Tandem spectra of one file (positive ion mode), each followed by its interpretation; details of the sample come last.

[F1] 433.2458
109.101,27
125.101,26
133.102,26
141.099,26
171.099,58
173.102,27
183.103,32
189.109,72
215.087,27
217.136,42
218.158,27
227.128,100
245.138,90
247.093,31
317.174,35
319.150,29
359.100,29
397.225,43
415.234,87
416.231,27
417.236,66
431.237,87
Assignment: Ion formula C21H37O9+; adduct and structure open. This scan alone may not settle the call. Retention time: 259 s.

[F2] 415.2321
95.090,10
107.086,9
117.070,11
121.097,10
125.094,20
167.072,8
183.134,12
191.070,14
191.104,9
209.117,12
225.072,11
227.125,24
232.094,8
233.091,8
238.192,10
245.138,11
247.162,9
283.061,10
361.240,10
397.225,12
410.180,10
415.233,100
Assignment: Ion formula C21H35O8+; adduct and structure open. Another ion of the same compound would help confirm this. Retention time: 261 s.

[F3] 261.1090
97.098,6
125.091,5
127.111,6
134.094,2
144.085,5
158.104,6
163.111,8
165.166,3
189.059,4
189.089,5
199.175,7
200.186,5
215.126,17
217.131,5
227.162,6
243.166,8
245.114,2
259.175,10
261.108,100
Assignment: Tentative composition C13H18NaO4+. This scan alone may not settle the call. Retention time: 261 s.

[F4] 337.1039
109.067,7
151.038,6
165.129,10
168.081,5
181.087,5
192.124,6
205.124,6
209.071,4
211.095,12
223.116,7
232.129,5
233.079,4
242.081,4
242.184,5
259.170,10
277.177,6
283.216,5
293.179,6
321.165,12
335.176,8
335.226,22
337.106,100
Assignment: Tentative composition C18H18NaO5+. Another ion of the same compound would help confirm this. Retention time: 262 s.

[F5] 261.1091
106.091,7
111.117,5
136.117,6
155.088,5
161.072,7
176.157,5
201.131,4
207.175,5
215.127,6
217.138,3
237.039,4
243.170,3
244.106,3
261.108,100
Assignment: Tentative composition C13H18NaO4+. This scan alone may not settle the call. Retention time: 262 s.

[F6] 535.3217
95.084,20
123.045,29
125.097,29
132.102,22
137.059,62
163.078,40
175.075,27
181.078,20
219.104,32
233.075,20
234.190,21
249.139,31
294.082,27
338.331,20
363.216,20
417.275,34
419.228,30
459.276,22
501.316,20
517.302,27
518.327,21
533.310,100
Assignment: Low-mass fragments fit 123.045 C7H7O2+. No formula scored well. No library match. Retention time: 263 s.

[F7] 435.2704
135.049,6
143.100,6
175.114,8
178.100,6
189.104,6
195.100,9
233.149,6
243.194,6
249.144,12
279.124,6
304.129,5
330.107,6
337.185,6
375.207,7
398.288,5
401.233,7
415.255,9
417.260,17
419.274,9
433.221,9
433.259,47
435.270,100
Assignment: Tentative composition C25H39O6+. This scan alone may not settle the call. Retention time: 264 s.

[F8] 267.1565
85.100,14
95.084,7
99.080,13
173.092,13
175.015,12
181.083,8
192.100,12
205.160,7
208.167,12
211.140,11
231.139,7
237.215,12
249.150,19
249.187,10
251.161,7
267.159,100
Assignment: Tentative composition C15H23O4+. This scan alone may not settle the call. Retention time: 264 s.

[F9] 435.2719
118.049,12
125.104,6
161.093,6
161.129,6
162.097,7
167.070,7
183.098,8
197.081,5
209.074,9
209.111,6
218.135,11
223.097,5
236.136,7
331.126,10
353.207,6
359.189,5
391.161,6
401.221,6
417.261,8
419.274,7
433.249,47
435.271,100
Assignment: Tentative composition C25H39O6+. This scan alone may not settle the call. Retention time: 265 s.

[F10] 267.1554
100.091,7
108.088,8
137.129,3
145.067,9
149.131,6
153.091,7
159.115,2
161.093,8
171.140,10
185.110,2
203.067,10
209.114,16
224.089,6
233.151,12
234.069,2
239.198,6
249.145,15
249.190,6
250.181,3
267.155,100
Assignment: Tentative composition C13H24NaO4+. This scan alone may not settle the call. Retention time: 265 s.

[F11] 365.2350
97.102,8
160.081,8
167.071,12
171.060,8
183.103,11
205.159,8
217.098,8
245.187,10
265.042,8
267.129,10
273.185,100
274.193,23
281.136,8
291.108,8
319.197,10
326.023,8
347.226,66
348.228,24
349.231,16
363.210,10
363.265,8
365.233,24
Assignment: Tentative composition C21H33O5+. This scan alone may not settle the call. Retention time: 266 s.
Peaks: m/z 365.233 C21H33O5+ precursor; m/z 281.136 C15H21O5+ (C6H12 lost); m/z 273.185 C18H25O2+ (C3H8O3 lost); m/z 205.159 C14H21O+; m/z 167.071 C9H11O3+; m/z 97.102 C7H13+

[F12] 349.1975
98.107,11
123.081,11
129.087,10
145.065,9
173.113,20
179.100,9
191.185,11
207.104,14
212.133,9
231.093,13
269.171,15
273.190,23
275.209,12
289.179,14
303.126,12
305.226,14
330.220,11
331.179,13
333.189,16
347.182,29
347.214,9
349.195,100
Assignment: Low-mass fragments fit 123.081 C8H11O+. No formula scored well. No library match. Retention time: 267 s.

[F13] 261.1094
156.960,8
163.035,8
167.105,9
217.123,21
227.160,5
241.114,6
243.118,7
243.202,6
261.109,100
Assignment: Ion formula C13H18NaO4+; adduct and structure open. This scan alone may not settle the call. Retention time: 268 s.

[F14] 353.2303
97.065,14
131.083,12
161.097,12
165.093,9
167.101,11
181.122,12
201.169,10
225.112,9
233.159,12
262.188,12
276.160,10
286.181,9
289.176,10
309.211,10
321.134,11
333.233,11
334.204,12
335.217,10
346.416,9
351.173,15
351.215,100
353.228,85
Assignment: Tentative composition C20H33O5+. The call may need more than this one scan. Retention time: 268 s.

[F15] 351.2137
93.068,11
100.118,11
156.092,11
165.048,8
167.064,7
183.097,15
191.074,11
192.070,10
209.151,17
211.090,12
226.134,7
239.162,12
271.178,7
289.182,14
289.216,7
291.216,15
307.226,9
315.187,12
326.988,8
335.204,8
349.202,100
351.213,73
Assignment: Tentative composition C20H31O5+. This scan alone may not settle the call. Retention time: 270 s.

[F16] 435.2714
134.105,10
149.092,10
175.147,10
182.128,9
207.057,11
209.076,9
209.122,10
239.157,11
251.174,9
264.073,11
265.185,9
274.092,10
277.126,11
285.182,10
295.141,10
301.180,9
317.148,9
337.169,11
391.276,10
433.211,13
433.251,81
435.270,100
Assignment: Tentative composition C25H39O6+. This scan alone may not settle the call. Much of the strong signal is not assigned to this ion. Retention time: 270 s.

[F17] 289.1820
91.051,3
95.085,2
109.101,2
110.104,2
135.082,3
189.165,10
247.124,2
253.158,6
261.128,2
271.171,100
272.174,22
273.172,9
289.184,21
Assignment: Tentative composition C15H29O3S+. This scan alone may not settle the call. Retention time: 270 s.
Peaks: m/z 289.184 C15H29O3S+ precursor; m/z 271.171 C15H27O2S+ (H2O lost); m/z 189.165 C11H25S+
Possible structures for C15H28O3S [M+H]+ (probability): CCCCCCCC1(O)CC2CCCC(C1)S2(=O)=O, p=0.13; CCCCCCCCC1(O)CC2CCC(C1)S2(=O)=O, p=0.10; CC(C)CSCC(O)C1CCOC2(CCOCC2)C1, p=0.03; other, p=0.74

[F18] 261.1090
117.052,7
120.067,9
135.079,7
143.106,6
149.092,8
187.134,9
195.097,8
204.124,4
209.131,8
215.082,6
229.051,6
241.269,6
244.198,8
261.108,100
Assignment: Ion formula C13H18NaO4+; adduct and structure open. This scan alone may not settle the call. Retention time: 271 s.

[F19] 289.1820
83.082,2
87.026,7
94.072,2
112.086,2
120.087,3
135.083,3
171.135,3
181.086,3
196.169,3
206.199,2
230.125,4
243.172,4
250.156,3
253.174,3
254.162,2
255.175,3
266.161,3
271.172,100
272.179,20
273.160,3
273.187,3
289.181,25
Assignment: Tentative composition C15H29O3S+. Retention time: 272 s.
Peaks: m/z 289.181 C15H29O3S+ precursor; m/z 271.172 C15H27O2S+ (H2O lost); m/z 87.026 C4H7S+
Possible structures for C15H28O3S [M+H]+ (probability): CC1(C)CCCS2(C)C1CCC(C)(O)C2CC(=O)O, p=0.04; CCCCCCCCC1(O)CC2CCC(C1)S2(=O)=O, p=0.03; (2-hydroxy-3-octylsulfanylpropyl) 2-methylprop-2-enoate, C=C(C)C(=O)OCC(O)CSCCCCCCCC, p=0.03; other, p=0.90

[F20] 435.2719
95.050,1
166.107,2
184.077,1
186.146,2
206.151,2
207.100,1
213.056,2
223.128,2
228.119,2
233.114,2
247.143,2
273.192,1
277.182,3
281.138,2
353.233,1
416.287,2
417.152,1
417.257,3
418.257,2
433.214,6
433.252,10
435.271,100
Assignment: Tentative composition C25H39O6+. This scan alone may not settle the call. Retention time: 272 s.

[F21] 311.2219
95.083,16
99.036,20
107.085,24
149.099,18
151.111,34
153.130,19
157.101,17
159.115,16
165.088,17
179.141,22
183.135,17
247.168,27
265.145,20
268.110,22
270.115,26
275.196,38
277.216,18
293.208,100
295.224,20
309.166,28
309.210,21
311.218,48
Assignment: C18H31O4+; most likely C18H30O4 as [M+H]+. No structure assigned. Much of the strong signal is not assigned to this ion. Retention time: 272 s.

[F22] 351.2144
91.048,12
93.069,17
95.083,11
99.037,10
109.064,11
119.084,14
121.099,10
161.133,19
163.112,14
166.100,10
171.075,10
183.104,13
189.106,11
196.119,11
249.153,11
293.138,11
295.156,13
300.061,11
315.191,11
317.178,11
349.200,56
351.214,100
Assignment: Tentative composition C20H31O5+. Retention time: 272 s.

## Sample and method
Source: Homo sapiens
Mass spectrometer: maXis
Study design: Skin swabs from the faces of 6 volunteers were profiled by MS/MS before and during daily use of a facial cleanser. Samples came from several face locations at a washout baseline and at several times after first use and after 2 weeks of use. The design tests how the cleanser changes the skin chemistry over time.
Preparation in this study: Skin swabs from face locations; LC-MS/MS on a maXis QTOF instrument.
This injection: time: day 1, 8 hours after first use; treatment: Colgate facial cleanser; material: facial skin swab
Dataset: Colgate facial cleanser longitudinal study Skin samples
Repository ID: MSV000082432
